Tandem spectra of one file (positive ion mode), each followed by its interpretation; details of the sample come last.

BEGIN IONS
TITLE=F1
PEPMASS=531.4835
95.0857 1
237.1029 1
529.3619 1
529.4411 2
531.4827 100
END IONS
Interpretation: Ion formula C32H64N2NaO2+; adduct and structure open. This ion alone may not settle the call. RT 10.6 min.

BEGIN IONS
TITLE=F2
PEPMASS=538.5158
252.2676 12 C17H34N+
253.2709 2
264.2674 100 C18H34N+
265.2706 23
282.2777 16 C18H36NO+
283.2810 4
520.5057 3
END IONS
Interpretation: Tentatively the lipid Cer 34:1;O2 (C34H67NO3, [M+H]+). This scan alone may not settle the call. Confidence 0.69. RT 10.7 min.

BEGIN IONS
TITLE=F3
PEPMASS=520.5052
252.2677 11 C17H34N+
253.2717 2
264.2671 100 C18H34N+
265.2704 23
282.2774 16 C18H36NO+
283.2808 3
END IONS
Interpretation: Likely the lipid Cer 34:1;O2 (C34H67NO3, [M+H-H2O]+). Confidence 0.76. RT 10.7 min.

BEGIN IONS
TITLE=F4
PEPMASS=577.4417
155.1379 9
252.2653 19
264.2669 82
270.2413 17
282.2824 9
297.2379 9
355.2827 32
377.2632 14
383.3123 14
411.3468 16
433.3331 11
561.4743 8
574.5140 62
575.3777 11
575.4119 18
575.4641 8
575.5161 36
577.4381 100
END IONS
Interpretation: Ion formula C33H62NaO6+; adduct and structure open. This scan alone may not settle the call. Much of the strong signal is not assigned to this ion. RT 10.9 min.

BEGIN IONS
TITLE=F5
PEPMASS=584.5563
236.2361 11 C16H30N+
252.2671 24 C17H34N+
264.2684 100 C18H34N+
265.2706 16
282.2774 33 C18H36NO+
283.2764 6
284.2906 6
292.2970 4 C20H38N+
300.2867 15 C18H38NO2+
318.2968 6 C18H40NO3+
534.5183 4 C35H68NO2+ (CH6O2 lost)
546.5244 7
548.5431 4
564.5384 4
566.5470 21 C36H72NO3+ (H2O lost)
567.5504 8
581.5004 7
582.5118 4
END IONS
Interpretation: Ion formula probably C36H74NO4+. Confidence 0.77. RT 11.0 min.

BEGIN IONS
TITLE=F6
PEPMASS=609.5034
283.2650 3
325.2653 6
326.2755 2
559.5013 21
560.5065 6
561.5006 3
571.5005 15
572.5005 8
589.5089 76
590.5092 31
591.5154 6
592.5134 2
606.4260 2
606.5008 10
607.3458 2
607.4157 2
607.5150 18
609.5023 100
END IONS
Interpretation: Reads as inorganic or metal-containing ion. Confidence 0.80. RT 11.1 min.

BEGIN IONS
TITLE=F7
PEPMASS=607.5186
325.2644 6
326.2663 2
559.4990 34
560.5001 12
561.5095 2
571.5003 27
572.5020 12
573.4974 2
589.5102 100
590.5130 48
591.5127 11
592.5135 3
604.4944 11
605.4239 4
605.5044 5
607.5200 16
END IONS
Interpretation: Reads as inorganic or metal-containing ion. Confidence 0.80. RT 11.2 min.

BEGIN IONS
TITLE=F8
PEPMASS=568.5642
236.2372 6 C16H30N+
252.2688 13 C17H34N+
264.2682 100 C18H34N+
265.2714 19
270.2799 4
282.2783 44 C18H36NO+
283.2812 9
284.2935 7 C18H38NO+
292.3009 5 C20H38N+
300.2890 28 C18H38NO2+
301.2927 7
310.3102 15 C20H40NO+
311.3135 4
312.3258 9 C20H42NO+
328.3210 15 C20H42NO2+
329.3219 3
548.5370 5
568.5646 17 C36H74NO3+ precursor
END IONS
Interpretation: Ion formula C36H74NO3+; adduct and structure open. This scan alone may not settle the call. Confidence 0.90. RT 11.4 min.

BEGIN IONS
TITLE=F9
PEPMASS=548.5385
236.2377 9 C16H30N+
252.2679 11 C17H34N+
264.2680 100 C18H34N+
265.2710 20
282.2784 17 C18H36NO+
283.2811 3
284.2923 2
548.5465 4
END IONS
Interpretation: Likely the lipid Cer 36:1;O2 (C36H71NO3, [M+H-H2O]+). Confidence 0.75. RT 11.4 min.

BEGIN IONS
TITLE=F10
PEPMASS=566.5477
236.2364 11 C16H30N+
237.2400 2
252.2684 11 C17H34N+
253.2717 2
264.2679 100 C18H34N+
265.2712 20
266.2743 2
282.2779 17 C18H36NO+
283.2811 4
284.2917 3
300.2894 3
548.5363 3
END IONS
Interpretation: Tentatively the lipid Cer 36:1;O2 (C36H71NO3, [M+H]+). Confidence 0.66. RT 11.4 min.

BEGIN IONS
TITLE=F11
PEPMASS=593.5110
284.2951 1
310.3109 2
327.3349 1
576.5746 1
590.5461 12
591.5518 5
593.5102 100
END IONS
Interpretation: Reads as inorganic or metal-containing ion. Confidence 0.80. RT 11.8 min.

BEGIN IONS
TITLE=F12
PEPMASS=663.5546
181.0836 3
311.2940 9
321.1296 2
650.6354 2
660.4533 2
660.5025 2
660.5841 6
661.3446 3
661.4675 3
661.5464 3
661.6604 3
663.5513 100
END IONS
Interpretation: Reads as inorganic or metal-containing ion. This scan alone may not settle the call. Confidence 0.74. RT 11.9 min.

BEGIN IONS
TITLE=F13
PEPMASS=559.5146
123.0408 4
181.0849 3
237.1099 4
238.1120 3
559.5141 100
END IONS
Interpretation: Ion formula probably C34H68N2NaO2+. This ion alone may not settle the call. RT 12.0 min.

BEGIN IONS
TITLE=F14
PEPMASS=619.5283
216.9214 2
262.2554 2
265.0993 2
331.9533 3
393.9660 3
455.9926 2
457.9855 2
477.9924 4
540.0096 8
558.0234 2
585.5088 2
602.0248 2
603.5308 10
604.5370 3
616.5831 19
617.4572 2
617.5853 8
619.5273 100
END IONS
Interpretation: Reads as inorganic or metal-containing ion. Confidence 0.80. RT 12.0 min.

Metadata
Source: Homo sapiens
MS platform: maXis
Run details: extract: methanol; time: time point 2; material: saliva; treatment: after tooth brushing
Project: SEED - Saliva Metabolomics
